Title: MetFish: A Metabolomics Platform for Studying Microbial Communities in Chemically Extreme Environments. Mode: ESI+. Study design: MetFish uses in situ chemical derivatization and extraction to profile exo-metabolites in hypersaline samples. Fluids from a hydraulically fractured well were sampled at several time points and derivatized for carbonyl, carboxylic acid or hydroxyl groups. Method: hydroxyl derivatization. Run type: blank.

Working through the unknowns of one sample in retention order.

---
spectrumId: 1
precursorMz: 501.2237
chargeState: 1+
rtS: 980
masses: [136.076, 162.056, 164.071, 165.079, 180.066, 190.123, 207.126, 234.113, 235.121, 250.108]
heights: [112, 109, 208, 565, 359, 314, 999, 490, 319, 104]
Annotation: Formula candidates: C26H33N2O8+ 0.52. If C26H33N2O8+: assigned ions: 250.108 C13H16NO4+, 234.113 C13H16NO3+, 190.123 C12H16NO+, 180.066 C9H10NO3+, 164.071 C9H10NO2+, 162.056 C9H8NO2+, 136.076 C8H10NO+. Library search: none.

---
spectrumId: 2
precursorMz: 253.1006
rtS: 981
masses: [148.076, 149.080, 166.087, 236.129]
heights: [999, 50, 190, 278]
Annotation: Ion formula probably C12H17N2O2S+. This ion alone may not settle the call.
Fragment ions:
- 166.087: C9H12NO2+
- 148.076: C9H10NO+

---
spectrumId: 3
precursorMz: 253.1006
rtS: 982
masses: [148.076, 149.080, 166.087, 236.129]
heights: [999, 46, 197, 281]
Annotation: Formula candidates: C12H17N2O2S+ 0.86. Top candidate: [M+H]+ of C12H16N2O2S. If C12H17N2O2S+: peaks explained: 166.087 C9H12NO2+, 148.076 C9H10NO+. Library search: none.
